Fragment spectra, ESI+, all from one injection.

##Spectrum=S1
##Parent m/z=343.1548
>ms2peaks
181.0536 | 0.06
164.0804 | 0.11
163.0756 | 0.91 <C10H11O2+>
149.0624 | 0.05
106.0366 | 0.07
105.0347 | 1.00 <C7H5O+>
95.0518 | 0.04
86.0972 | 0.05
Tentatively Di(propylene glycol) dibenzoate, CC(COCC(C)OC(=O)c1ccccc1)OC(=O)c1ccccc1 (C20H22O5, [M+H]+). Eluted at 1.8 min.
Ranked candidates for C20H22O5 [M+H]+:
- Di(propylene glycol) dibenzoate, CC(COCC(C)OC(=O)c1ccccc1)OC(=O)c1ccccc1 (0.60)
- 2-(2-benzoyloxypropoxy)propyl benzoate, CC(COC(=O)c1ccccc1)OCC(C)OC(=O)c1ccccc1 (0.11)
- 3-(3-benzoyloxypropoxy)propyl benzoate, O=C(OCCCOCCCOC(=O)c1ccccc1)c1ccccc1 (0.10)
- 2-(1-benzoyloxypropan-2-yloxy)propyl benzoate, CC(COC(=O)c1ccccc1)OC(C)COC(=O)c1ccccc1 (0.09)
- other (0.10)

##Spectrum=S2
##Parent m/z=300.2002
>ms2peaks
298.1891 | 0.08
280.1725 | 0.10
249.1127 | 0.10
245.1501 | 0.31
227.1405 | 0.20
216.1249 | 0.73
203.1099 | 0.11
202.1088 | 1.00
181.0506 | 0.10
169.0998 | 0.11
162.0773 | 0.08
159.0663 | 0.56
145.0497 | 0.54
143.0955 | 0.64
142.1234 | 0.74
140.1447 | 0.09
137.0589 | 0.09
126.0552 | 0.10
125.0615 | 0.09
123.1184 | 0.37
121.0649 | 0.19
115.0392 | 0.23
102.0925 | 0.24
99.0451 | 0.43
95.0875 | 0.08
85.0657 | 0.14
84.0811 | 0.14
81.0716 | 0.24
Small ions: 140.1447 C9H18N+, 125.0615 C7H9O2+, 123.1184 C9H15+, 102.0925 C5H12NO+, 84.0811 C5H10N+, 81.0716 C6H9+. No confident formula. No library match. Eluted at 2.9 min.

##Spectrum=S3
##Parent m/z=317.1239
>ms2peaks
235.0990 | 0.03
220.0738 | 0.03
209.0811 | 0.07 <C11H13O4+>
197.0820 | 0.20 <C10H13O4+>
195.0655 | 0.04
194.0582 | 0.21 <C10H10O4+•>
192.0799 | 0.04
185.0817 | 0.04
183.0643 | 0.04
182.0584 | 0.25 <C9H10O4+•>
181.0861 | 0.05 <C10H13O3+>
179.0347 | 0.07
178.0632 | 0.11 <C10H10O3+•>
170.0579 | 0.04
167.0715 | 0.09 <C9H11O3+>
166.0630 | 0.04
152.0483 | 0.06
150.0646 | 0.11
149.0607 | 1.00 <C9H9O2+>
139.0747 | 0.04
105.0344 | 0.35 <C7H5O+>
C14H21O8+; most likely C14H20O8 as [M+H]+. No structure assigned. This scan alone may not settle the call. Eluted at 2.5 min.

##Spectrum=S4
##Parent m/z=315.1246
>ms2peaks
197.1301 | 0.06
150.0643 | 0.10
149.0609 | 1.00 <C9H9O2+>
121.0660 | 0.06 <C8H9O+>
105.0344 | 0.31 <C7H5O+>
Tentatively Diethylene glycol dibenzoate, O=C(OCCOCCOC(=O)c1ccccc1)c1ccccc1 (C18H18O5, [M+H]+). Eluted at 2.9 min.
Ranked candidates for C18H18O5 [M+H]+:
- Diethylene glycol dibenzoate, O=C(OCCOCCOC(=O)c1ccccc1)c1ccccc1 (0.56)
- other (0.44)

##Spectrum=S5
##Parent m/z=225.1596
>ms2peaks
225.1603 | 0.20 <C12H21N2O2+ (precursor)>
208.1532 | 0.12
207.1502 | 1.00 <C12H19N2O+ loss of H2O>
179.1559 | 0.29 <C11H19N2+ loss of CH2O2>
109.0762 | 0.11 <C6H9N2+>
96.0697 | 0.22
95.0615 | 0.06 <C5H7N2+>
Tentatively 8-(1-methylimidazol-2-yl)octanoic acid, Cn1ccnc1CCCCCCCC(=O)O (C12H20N2O2, [M+H]+). Eluted at 2.8 min.
Ranked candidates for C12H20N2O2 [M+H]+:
- 8-(1-methylimidazol-2-yl)octanoic acid, Cn1ccnc1CCCCCCCC(=O)O (0.50)
- other (0.50)

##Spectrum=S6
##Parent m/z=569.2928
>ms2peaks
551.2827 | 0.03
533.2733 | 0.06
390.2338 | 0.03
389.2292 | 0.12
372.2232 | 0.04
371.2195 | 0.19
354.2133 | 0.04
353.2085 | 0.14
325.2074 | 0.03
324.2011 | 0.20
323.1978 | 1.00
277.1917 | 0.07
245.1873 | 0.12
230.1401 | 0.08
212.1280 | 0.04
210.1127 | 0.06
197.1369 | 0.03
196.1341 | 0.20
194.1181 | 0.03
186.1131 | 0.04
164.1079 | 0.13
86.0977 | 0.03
Mass differences fit C6H12O6 to 389.2292, C12H20O10 to 245.1873. Tentative formulas, best first: C28H45N2O8S+ 0.12. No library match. Eluted at 2.3 min.

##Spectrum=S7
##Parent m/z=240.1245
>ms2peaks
240.1248 | 0.40 <C12H18NO4+ (precursor)>
233.0704 | 0.04
161.0978 | 0.04 <C11H13O+ loss of CH5NO3>
149.0983 | 0.09 <C10H13O+ loss of C2H5NO3>
147.0822 | 0.04 <C10H11O+ loss of C2H7NO3>
136.0783 | 0.04
127.0590 | 0.05
126.0560 | 1.00 <C6H8NO2+>
126.0344 | 0.10
123.0808 | 0.05 <C8H11O+>
121.0660 | 0.07 <C8H9O+>
120.0808 | 0.05 <C8H10N+>
111.0326 | 0.13 <C5H5NO2+•>
109.0649 | 0.06 <C7H9O+>
105.0363 | 0.07
97.0656 | 0.04 <C6H9O+>
95.0507 | 0.10 <C6H7O+>
91.0565 | 0.05
C12H18NO4+; most likely C12H17NO4 as [M+H]+. No structure assigned. Eluted at 2.8 min.

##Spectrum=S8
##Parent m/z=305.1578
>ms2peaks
305.1576 | 1.00 <C12H26NaO7+ (precursor)>
215.0223 | 0.01
153.0699 | 0.01
149.0585 | 0.01
138.0627 | 0.02
137.0600 | 0.20 <C8H9O2+>
122.0380 | 0.01
94.0406 | 0.01
Likely Hexaethylene glycol, OCCOCCOCCOCCOCCOCCO (C12H26O7, [M+Na]+). This ion alone may not settle the call. Eluted at 2.0 min.

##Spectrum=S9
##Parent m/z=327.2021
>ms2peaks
325.1651 | 0.12
309.1838 | 0.12
307.1711 | 0.06
291.1725 | 0.04
239.1403 | 0.34 <C12H19N2O3+ loss of C3H8N2O>
237.1165 | 0.05
223.1478 | 0.06
222.1302 | 0.04
221.1300 | 0.18 <C12H17N2O2+>
193.1374 | 0.04
184.1180 | 0.04
183.1145 | 0.12 <C9H15N2O2+>
177.1125 | 0.13
165.1369 | 0.05 <C5H17N4O2+>
155.1127 | 0.04
149.0601 | 0.04
134.0929 | 0.05 <C4H12N3O2+>
133.0866 | 0.64
121.0670 | 0.06
116.0708 | 0.25 <C5H10NO2+>
105.0458 | 0.04
99.0446 | 0.06 <C5H7O2+>
90.0650 | 0.06
89.0610 | 1.00
87.0447 | 0.04
84.0459 | 0.05 <C4H6NO+>
72.0813 | 0.04 <C4H10N+>
70.0680 | 0.06
C15H27N4O4+; most likely C15H26N4O4 as [M+H]+. No structure assigned. This scan alone may not settle the call. Eluted at 2.6 min.
Ranked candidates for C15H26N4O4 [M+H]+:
- CC=C(N)C(=O)N1CCCC1C(=O)NC(CCCCN)C(=O)O (in silico) (0.11)
- other (0.89)

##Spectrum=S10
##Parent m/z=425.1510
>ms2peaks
425.1503 | 1.00 <C18H25N4O6S+ (precursor)>
389.1730 | 0.20
341.1526 | 0.31
302.0703 | 0.34
279.0928 | 0.17 <C12H15N4O2S+>
265.1248 | 0.09 <C10H21N2O4S+>
264.1246 | 0.51 <C14H18NO4+>
263.1415 | 0.09 <C14H19N2O3+>
259.0266 | 0.24 <C13H7O6+>
246.1157 | 0.09
241.1401 | 0.24
241.0161 | 0.12 <C8H7N3O4S+•>
239.1175 | 0.14
238.1089 | 0.49 <C12H16NO4+>
237.1109 | 0.09 <C8H17N2O6+>
209.0814 | 0.11 <C11H13O4+>
204.0442 | 0.77 <C6H10N3O3S+>
186.0353 | 0.10
157.0141 | 0.09
156.0126 | 0.65 <C6H6NO2S+>
139.0408 | 0.10 <C7H7O3+>
124.0877 | 0.36 <C6H10N3+>
122.0621 | 0.22
121.0520 | 0.14 <C5H5N4+>
116.0720 | 0.14 <C5H10NO2+>
108.0453 | 0.46 <C6H6NO+>
92.0505 | 0.19 <C6H6N+>
75.0449 | 0.12 <C3H7O2+>
C18H25N4O6S+; most likely C18H24N4O6S as [M+H]+. No structure assigned. Eluted at 2.6 min.
Ranked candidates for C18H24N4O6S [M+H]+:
- Cc1cc(C)nc(NS(=O)(=O)c2ccc(NC3OC(C)C(O)C(O)C3O)cc2)n1 (in silico) (0.15)
- other (0.85)

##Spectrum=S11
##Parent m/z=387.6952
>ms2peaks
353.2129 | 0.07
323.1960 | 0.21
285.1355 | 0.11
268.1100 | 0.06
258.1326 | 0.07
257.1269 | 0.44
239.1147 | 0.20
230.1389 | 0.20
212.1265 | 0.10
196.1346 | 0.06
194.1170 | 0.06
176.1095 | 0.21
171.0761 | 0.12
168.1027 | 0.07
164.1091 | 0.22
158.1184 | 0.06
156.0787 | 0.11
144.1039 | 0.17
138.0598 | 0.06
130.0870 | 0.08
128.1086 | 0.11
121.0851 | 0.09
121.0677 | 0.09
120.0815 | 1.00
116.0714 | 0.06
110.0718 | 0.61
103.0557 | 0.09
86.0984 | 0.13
Small ions: 164.1091 C10H14NO+, 144.1039 C7H14NO2+, 128.1086 C7H14NO+, 120.0815 C8H10N+, 116.0714 C5H10NO2+, 103.0557 C8H7+. Commonly read as 120.0815 (phenylalanine immonium), though other structures fit. No confident formula. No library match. Eluted at 2.6 min.

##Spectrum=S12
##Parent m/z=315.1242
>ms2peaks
313.1760 | 0.05
269.1490 | 0.04
251.1402 | 0.11
150.0641 | 0.09
149.0605 | 1.00 <C9H9O2+>
123.1177 | 0.06
105.0347 | 0.36 <C7H5O+ benzoyl>
102.0922 | 0.15
Likely Diethylene glycol dibenzoate, O=C(OCCOCCOC(=O)c1ccccc1)c1ccccc1 (C18H18O5, [M+H]+). This scan alone may not settle the call. Eluted at 2.3 min.
Ranked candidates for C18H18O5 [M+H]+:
- Diethylene glycol dibenzoate, O=C(OCCOCCOC(=O)c1ccccc1)c1ccccc1 (0.80)
- other (0.20)

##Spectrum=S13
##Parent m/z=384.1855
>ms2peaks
384.1852 | 0.80 <C19H30NO5S+ (precursor)>
304.2282 | 0.28 <C19H30NO2+ loss of SO3>
287.2197 | 0.19
286.2179 | 0.90 <C19H28NO+ loss of H2O4S>
270.1937 | 0.07
269.1920 | 0.49
268.2068 | 0.39
252.1839 | 0.15
251.1803 | 0.64
225.1646 | 0.23 <C17H21+>
213.1651 | 0.39 <C16H21+>
211.1497 | 0.11 <C16H19+>
209.1327 | 0.12 <C16H17+>
200.1530 | 0.15
199.1491 | 1.00 <C15H19+>
197.1339 | 0.25 <C15H17+>
195.1178 | 0.15 <C15H15+>
185.1333 | 0.09 <C14H17+>
183.1176 | 0.08 <C14H15+>
171.1179 | 0.12 <C13H15+>
159.1179 | 0.09 <C12H15+>
157.1026 | 0.37 <C12H13+>
147.1179 | 0.07 <C11H15+>
145.1025 | 0.16 <C11H13+>
143.0861 | 0.20 <C11H11+>
133.1025 | 0.12 <C10H13+>
131.0865 | 0.15 <C10H11+>
81.0710 | 0.08 <C6H9+>
C19H30NO5S+; most likely C19H29NO5S as [M+H]+. No structure assigned. Eluted at 2.7 min.

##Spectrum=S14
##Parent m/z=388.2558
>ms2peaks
371.2298 | 0.10 <C16H35O9+ loss of NH3>
327.2041 | 0.04
283.1751 | 0.04
221.1393 | 0.04
177.1138 | 0.30 <C8H17O4+>
134.0898 | 0.05
133.0872 | 0.90 <C6H13O3+>
107.0713 | 0.03
89.0609 | 1.00 <C4H9O2+>
87.0452 | 0.04
Likely Octaethylene glycol, OCCOCCOCCOCCOCCOCCOCCOCCO (C16H34O9, [M+NH4]+). Eluted at 2.8 min.
Ranked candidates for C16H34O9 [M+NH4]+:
- Octaethylene glycol, OCCOCCOCCOCCOCCOCCOCCOCCO (0.89)
- other (0.11)

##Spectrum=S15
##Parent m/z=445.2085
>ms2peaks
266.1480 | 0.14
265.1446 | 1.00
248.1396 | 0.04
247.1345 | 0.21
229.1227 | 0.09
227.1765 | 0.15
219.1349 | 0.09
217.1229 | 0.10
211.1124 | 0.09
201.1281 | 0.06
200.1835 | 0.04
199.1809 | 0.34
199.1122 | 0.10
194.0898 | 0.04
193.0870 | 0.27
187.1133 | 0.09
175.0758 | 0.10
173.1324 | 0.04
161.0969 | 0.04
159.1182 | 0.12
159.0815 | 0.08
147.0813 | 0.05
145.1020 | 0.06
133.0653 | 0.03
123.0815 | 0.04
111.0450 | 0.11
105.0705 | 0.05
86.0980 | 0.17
Mass differences fit C6H12O6 to 265.1446. Small ions: 159.1182 C12H15+, 145.1020 C11H13+, 86.0980 C5H12N+. Commonly read as 86.0980 (leucine or isoleucine immonium), though other structures fit. No confident formula. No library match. Eluted at 2.9 min.

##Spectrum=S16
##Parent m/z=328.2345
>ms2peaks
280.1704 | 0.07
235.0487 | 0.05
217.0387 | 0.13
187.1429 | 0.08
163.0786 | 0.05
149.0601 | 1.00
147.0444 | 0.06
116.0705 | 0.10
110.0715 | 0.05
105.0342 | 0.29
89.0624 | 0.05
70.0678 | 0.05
Small ions: 116.0705 C5H10NO2+, 110.0715 C5H8N3+. No confident formula. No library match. Eluted at 2.0 min.

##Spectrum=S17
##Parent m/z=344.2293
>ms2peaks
327.2032 | 0.04 <C14H31O8+ loss of NH3>
187.1531 | 0.10
186.1501 | 1.00 <C10H20NO2+>
177.1136 | 0.06 <C8H17O4+>
163.0767 | 0.08 <C10H11O2+>
133.0869 | 0.26 <C6H13O3+>
105.0338 | 0.08 <C7H5O+>
89.0609 | 0.34 <C4H9O2+>
Best ion formula, uncertain: C14H34NO8+. Eluted at 2.6 min.

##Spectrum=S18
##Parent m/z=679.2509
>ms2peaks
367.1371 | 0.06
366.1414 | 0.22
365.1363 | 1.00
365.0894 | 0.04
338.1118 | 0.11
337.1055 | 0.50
Tentative formulas, best first: C29H43O18+ 0.11. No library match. Eluted at 1.9 min.

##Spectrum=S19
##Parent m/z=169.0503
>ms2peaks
154.0259 | 0.03
142.0589 | 0.06
141.0554 | 0.33 <C7H9O3+ loss of CO>
126.0326 | 0.30 <C6H6O3+•>
124.0166 | 0.04
111.0089 | 1.00 <C5H3O3+ loss of C3H6O>
109.0302 | 0.03
102.9724 | 0.03
84.9598 | 0.06
81.0359 | 0.03
68.9986 | 0.12 <C3HO2+>
Tentatively 2,6-Dimethoxyquinone, COC1=CC(=O)C=C(OC)C1=O (C8H8O4, [M+H]+). Eluted at 1.7 min.
Ranked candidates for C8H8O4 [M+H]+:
- 2,6-Dimethoxyquinone, COC1=CC(=O)C=C(OC)C1=O (0.60)
- 2,5-Dimethoxy-1,4-benzoquinone, COC1=CC(=O)C(OC)=CC1=O (0.14)
- 4,5-dimethoxycyclohexa-3,5-diene-1,2-dione, COC1=CC(=O)C(=O)C=C1OC (0.05)
- 3,5-dimethoxycyclohexa-3,5-diene-1,2-dione, COC1=CC(=O)C(=O)C(OC)=C1 (0.04)
- other (0.17)

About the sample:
Organism or sample type: Homo sapiens
Mass spectrometer: maXis
Preparation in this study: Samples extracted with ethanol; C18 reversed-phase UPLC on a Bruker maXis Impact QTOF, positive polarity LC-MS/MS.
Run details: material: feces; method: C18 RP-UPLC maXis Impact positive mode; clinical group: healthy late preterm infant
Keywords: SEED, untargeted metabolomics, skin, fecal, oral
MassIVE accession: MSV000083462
